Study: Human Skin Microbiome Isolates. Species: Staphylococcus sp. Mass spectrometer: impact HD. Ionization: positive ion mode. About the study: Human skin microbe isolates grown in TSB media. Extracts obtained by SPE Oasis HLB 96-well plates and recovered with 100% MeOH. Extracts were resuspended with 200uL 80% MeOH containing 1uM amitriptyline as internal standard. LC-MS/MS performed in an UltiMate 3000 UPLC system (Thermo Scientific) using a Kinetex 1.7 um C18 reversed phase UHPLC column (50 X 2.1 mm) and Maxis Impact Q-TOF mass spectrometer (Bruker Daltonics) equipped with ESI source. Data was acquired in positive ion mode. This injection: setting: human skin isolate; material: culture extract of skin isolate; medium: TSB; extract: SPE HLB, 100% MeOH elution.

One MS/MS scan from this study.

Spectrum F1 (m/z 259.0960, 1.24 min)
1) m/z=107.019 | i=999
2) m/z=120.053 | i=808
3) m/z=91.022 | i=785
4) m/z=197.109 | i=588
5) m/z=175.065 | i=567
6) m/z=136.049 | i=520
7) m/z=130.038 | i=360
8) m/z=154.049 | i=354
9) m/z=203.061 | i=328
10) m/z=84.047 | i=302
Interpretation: No formula scored well. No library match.
